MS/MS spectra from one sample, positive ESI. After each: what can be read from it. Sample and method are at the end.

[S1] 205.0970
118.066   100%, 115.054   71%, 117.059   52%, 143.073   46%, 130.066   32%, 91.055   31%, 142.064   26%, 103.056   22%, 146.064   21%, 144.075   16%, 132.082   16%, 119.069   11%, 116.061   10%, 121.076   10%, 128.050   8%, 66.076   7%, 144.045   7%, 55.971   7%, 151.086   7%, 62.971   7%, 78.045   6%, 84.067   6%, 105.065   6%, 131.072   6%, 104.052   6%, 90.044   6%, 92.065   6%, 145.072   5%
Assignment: [M+H]+ of C11H12N2O2; best candidate, uncertain: Tryptophan, NC(Cc1c[nH]c2ccccc12)C(=O)O. Confidence 0.51. tR 55 s.
Structure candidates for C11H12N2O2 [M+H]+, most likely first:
  51% Tryptophan, NC(Cc1c[nH]c2ccccc12)C(=O)O
  49% none of these
Fragment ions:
  105.065 C3H9N2O2+
  115.054 C9H7+ loss of C2H6N2O2
  118.066 C8H8N+ loss of C3H5NO2
  121.076 C7H9N2+ loss of C4H4O2
  128.050 C9H6N+ loss of C2H7NO2
  130.066 C9H8N+ loss of C2H5NO2
  132.082 C9H10N+ loss of C2H3NO2
  142.064 C10H8N+ loss of CH5NO2
  144.045 C9H6NO+ loss of C2H7NO
  151.086 C8H11N2O+ loss of C3H2O

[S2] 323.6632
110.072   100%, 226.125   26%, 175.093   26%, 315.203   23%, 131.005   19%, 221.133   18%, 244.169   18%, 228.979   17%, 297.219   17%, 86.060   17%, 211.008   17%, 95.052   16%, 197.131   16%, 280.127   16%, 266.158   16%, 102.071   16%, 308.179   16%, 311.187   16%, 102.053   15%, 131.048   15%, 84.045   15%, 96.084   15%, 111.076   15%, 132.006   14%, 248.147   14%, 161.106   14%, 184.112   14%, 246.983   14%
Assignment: Low-mass fragments fit 86.060 C4H8NO+, 84.045 C4H6NO+. tR 121 s.

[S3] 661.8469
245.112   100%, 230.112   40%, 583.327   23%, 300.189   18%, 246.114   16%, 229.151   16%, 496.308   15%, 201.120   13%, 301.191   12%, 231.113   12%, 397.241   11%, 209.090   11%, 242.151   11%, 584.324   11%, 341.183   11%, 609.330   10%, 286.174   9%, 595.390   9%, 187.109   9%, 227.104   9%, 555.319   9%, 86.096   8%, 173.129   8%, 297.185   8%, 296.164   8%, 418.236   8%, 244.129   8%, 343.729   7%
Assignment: Low-mass fragments fit 86.096 C5H12N+. tR 263 s.

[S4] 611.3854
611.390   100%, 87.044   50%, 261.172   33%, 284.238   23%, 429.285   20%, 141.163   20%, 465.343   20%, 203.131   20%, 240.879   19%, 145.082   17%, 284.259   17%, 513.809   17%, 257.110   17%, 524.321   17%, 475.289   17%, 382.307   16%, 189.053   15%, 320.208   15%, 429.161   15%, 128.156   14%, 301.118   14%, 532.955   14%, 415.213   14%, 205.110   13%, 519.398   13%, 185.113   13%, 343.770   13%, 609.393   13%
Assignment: Low-mass fragments fit 141.163 C10H21+, 87.044 C4H7O2+. tR 556 s.

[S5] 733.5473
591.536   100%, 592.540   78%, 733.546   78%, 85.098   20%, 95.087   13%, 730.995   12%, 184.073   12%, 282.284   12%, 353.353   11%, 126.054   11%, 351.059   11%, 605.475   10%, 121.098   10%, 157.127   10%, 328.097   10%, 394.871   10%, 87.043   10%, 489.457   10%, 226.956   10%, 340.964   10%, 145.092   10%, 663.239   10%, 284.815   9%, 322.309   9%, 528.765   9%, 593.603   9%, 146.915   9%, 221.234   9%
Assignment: Tentatively the lipid PE 34:2 (C39H74NO8P, [M+NH4]+). Confidence 0.58. tR 599 s.
Fragment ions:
  87.043 C4H7O2+
  121.098 C4H13N2O2+
  126.054 C6H8NO2+
  184.073 C5H15NO4P+
  322.309 C21H40NO+
  353.353 C22H45N2O+
  592.540 C34H75NO4P+
  733.546 precursor

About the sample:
Organism listed for the study: Homo sapiens
Mass spectrometer: maXis
Preparation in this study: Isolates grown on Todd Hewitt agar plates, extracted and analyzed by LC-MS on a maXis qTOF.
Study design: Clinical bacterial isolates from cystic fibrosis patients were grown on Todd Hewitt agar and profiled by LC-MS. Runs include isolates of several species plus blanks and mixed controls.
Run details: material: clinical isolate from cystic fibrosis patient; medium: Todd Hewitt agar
Study: CF Strains Todd Hewitt Agar
Tags: Cystic fibrosis, bacterial isolates
